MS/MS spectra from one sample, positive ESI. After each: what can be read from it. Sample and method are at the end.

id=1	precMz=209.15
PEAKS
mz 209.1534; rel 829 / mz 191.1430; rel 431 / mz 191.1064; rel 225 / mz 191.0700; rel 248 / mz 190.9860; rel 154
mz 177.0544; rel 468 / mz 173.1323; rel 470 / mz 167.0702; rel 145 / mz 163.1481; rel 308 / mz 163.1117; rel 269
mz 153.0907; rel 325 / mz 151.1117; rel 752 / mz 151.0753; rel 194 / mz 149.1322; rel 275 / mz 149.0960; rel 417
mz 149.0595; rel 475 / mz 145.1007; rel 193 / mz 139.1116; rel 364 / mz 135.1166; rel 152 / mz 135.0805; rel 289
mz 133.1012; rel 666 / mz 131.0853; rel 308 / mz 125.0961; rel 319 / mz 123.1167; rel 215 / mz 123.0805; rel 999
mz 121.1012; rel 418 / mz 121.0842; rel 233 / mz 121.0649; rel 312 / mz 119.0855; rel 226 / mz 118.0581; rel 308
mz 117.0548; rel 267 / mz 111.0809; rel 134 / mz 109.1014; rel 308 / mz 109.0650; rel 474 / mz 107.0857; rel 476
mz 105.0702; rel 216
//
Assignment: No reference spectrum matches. No confident formula. Eluted at 125 s.

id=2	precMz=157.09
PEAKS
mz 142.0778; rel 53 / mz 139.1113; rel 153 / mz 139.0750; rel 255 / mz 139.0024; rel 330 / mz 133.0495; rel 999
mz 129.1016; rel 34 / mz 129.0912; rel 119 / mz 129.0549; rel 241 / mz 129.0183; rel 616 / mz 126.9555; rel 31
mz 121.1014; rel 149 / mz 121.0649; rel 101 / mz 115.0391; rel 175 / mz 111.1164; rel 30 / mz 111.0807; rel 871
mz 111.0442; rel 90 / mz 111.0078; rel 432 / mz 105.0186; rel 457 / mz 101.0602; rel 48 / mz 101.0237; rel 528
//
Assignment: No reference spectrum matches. No confident formula. Eluted at 125 s.

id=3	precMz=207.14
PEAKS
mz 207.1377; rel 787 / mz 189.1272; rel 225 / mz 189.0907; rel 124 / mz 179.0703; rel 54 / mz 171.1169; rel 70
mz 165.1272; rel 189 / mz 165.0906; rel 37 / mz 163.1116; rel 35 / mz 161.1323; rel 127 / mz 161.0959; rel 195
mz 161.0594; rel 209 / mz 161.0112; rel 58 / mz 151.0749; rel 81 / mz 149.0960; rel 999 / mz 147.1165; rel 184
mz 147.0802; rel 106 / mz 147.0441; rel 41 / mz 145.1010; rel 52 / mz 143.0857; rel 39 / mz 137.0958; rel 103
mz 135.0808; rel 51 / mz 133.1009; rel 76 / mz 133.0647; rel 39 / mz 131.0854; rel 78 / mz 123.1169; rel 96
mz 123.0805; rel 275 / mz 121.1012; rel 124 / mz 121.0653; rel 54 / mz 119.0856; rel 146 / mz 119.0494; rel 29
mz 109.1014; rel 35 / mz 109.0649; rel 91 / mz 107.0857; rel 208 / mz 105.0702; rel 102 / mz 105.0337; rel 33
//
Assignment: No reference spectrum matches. No confident formula. Small ions: 135.0808 C9H11O+, 123.0805 C8H11O+, 121.0653 C8H9O+, 119.0856 C9H11+, 109.0649 C7H9O+, 107.0857 C8H11+, 105.0702 C8H9+. Eluted at 125 s.

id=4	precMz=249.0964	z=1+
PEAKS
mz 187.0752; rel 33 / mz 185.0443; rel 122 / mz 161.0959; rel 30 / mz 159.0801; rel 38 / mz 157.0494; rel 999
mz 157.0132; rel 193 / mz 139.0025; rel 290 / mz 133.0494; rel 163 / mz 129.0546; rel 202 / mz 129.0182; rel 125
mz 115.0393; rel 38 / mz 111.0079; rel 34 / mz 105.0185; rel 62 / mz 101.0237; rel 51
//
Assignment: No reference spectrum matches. No confident formula. Small ions: 129.0546 C6H9O3+, 105.0185 C3H5O4+, 101.0237 C4H5O3+. Eluted at 126 s.

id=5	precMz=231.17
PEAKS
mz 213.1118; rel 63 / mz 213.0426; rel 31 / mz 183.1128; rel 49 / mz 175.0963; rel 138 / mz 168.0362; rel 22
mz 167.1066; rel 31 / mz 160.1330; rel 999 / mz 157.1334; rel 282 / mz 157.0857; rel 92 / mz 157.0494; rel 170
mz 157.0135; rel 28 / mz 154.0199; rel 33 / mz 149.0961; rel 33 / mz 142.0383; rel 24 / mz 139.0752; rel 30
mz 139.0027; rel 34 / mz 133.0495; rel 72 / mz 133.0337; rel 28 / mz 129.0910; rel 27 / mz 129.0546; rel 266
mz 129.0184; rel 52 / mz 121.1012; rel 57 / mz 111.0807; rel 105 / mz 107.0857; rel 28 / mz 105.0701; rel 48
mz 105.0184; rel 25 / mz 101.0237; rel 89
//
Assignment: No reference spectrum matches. No confident formula. Small ions: 129.0546 C6H9O3+, 121.1012 C9H13+, 111.0807 C7H11O+, 101.0237 C4H5O3+. Eluted at 126 s.

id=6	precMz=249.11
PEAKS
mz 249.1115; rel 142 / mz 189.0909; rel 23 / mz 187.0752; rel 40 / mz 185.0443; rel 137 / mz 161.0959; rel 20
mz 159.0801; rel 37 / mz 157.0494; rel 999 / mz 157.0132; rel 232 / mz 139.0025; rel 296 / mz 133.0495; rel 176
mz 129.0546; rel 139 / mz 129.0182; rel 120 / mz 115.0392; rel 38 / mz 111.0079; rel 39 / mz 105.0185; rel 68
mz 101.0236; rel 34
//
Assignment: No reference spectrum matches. No confident formula. Small ions: 129.0546 C6H9O3+, 105.0185 C3H5O4+. Eluted at 126 s.

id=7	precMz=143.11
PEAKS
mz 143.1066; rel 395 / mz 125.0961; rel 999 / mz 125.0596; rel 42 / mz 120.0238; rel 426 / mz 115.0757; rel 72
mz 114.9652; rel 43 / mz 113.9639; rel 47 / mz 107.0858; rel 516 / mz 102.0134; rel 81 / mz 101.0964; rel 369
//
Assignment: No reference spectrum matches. No confident formula. Eluted at 127 s.

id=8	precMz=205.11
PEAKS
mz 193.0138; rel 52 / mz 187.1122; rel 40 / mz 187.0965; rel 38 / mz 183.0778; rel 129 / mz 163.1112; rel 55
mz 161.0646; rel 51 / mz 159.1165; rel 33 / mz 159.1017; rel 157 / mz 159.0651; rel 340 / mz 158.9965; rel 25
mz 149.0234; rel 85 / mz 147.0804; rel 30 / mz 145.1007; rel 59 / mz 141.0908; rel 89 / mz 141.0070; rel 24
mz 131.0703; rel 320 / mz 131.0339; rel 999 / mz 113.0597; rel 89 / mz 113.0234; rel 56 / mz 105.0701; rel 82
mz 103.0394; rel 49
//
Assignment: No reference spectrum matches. No confident formula. Small ions: 145.1007 C11H13+. Eluted at 127 s.

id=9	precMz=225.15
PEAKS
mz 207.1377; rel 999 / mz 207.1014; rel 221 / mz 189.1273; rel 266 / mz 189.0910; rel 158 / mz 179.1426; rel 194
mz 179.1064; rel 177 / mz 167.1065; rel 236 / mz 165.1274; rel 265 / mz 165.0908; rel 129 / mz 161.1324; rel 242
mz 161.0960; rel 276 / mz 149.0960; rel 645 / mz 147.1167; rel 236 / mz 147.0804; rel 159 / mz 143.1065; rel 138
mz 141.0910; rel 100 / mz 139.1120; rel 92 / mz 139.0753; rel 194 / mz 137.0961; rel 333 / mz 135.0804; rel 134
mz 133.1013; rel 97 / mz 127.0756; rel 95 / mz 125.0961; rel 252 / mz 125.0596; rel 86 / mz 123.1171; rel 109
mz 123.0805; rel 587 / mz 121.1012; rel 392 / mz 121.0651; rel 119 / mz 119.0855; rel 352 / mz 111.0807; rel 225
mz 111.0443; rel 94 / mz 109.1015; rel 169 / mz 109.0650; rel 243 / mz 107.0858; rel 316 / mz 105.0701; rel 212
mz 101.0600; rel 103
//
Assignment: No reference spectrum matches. No confident formula. Small ions: 165.1274 C11H17O+, 161.1324 C12H17+, 147.1167 C11H15+, 141.0910 C8H13O2+, 139.1120 C9H15O+, 137.0961 C9H13O+, 133.1013 C10H13+, 127.0756 C7H11O2+, 125.0961 C8H13O+, 123.1171 C9H15+, 123.0805 C8H11O+, 121.1012 C9H13+, 121.0651 C8H9O+, 119.0855 C9H11+, 111.0807 C7H11O+, 111.0443 C6H7O2+, 109.1015 C8H13+, 109.0650 C7H9O+, 107.0858 C8H11+, 105.0701 C8H9+, 101.0600 C5H9O2+. Eluted at 127 s.

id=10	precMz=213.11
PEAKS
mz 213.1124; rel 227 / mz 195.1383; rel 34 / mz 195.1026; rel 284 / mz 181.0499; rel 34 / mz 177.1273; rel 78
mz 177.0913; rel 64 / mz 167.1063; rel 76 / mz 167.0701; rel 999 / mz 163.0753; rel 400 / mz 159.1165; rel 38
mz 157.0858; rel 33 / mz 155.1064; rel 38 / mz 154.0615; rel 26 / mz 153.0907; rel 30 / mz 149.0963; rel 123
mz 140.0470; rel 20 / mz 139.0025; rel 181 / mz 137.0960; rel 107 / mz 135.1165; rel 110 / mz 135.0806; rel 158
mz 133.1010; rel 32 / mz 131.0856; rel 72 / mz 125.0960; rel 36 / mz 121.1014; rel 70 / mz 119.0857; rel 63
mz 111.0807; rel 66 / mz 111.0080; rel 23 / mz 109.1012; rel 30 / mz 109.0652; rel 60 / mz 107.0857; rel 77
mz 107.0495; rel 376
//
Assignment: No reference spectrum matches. No confident formula. Small ions: 135.1165 C10H15+. Eluted at 128 s.

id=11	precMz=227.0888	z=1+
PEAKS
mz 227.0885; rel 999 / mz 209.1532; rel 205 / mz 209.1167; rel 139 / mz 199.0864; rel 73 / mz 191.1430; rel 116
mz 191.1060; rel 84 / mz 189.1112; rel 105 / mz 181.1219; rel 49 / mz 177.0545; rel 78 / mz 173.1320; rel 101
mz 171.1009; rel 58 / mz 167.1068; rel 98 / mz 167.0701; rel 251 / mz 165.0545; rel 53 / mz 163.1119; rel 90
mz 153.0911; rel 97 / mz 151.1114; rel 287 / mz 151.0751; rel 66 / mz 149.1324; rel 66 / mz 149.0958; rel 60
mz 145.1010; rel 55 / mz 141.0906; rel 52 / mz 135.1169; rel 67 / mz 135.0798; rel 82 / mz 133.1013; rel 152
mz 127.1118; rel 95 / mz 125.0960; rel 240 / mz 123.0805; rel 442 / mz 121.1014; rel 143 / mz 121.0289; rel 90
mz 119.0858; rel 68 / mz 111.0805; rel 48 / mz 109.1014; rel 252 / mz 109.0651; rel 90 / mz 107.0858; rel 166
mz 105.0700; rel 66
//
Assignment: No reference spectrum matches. No confident formula. Small ions: 127.1118 C8H15O+, 111.0805 C7H11O+. Eluted at 129 s.

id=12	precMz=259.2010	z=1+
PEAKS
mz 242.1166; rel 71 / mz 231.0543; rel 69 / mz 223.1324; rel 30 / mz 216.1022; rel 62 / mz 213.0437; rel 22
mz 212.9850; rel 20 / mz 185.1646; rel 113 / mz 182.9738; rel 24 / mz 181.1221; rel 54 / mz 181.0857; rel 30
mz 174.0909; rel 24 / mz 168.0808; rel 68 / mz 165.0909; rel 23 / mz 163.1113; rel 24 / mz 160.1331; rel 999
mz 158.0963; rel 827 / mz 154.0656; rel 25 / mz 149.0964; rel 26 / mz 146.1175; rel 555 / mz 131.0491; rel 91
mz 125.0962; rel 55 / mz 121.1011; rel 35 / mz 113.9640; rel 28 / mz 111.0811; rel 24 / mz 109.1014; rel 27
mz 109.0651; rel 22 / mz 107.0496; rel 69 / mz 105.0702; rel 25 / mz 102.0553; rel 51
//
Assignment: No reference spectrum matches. No confident formula. Small ions: 146.1175 C7H16NO2+, 125.0962 C8H13O+, 102.0553 C4H8NO2+. Eluted at 129 s.

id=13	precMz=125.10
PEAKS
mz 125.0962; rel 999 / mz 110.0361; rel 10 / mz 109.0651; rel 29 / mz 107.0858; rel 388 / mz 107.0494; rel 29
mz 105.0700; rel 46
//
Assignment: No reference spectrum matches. No confident formula. Eluted at 129 s.

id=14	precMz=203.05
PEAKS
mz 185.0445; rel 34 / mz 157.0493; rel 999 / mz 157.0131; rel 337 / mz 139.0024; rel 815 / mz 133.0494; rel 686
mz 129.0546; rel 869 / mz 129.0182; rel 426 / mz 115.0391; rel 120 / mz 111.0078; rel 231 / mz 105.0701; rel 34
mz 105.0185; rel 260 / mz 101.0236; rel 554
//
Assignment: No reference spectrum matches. No confident formula. Small ions: 115.0391 C5H7O3+, 111.0078 C5H3O3+, 101.0236 C4H5O3+. Eluted at 131 s.

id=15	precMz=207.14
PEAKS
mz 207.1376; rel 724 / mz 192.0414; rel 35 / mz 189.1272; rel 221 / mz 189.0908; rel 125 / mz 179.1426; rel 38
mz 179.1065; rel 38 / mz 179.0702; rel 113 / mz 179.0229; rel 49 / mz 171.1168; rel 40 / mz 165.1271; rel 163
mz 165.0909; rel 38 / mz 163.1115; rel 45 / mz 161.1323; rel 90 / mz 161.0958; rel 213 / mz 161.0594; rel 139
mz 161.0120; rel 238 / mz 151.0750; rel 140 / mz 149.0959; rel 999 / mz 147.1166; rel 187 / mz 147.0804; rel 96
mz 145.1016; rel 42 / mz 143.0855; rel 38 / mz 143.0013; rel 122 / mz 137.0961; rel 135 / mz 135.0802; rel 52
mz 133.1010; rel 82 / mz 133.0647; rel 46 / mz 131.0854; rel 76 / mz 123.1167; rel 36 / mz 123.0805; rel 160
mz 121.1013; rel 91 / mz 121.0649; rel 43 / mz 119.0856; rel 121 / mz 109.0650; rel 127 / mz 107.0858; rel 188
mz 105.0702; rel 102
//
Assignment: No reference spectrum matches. No confident formula. Small ions: 121.1013 C9H13+, 119.0856 C9H11+, 109.0650 C7H9O+, 107.0858 C8H11+, 105.0702 C8H9+. Eluted at 131 s.

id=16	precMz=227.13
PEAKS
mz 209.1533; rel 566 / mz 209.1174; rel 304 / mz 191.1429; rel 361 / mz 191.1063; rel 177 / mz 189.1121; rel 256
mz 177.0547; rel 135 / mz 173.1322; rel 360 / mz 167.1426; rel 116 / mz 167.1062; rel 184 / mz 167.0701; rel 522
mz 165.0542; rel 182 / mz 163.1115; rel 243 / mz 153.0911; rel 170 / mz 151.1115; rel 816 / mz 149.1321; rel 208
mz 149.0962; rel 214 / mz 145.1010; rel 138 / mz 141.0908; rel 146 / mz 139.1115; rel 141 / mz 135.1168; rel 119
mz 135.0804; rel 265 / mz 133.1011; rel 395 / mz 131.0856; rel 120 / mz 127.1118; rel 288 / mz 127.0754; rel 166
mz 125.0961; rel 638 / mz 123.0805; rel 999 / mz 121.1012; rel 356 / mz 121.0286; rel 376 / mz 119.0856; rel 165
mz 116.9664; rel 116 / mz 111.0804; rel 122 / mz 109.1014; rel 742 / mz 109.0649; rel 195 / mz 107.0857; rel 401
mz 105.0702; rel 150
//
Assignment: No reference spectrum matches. No confident formula. Small ions: 173.1322 C13H17+, 149.1321 C11H17+, 149.0962 C10H13O+, 135.1168 C10H15+, 133.1011 C10H13+, 121.1012 C9H13+, 119.0856 C9H11+, 109.1014 C8H13+, 107.0857 C8H11+, 105.0702 C8H9+. Eluted at 131 s.

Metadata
Listed for the study as a whole: Homo sapiens, Felis catus
Acquired on: qExactive
Sample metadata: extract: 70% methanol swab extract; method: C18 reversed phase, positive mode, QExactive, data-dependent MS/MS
Title: Fermentation Festival Samples GNPS
Accession: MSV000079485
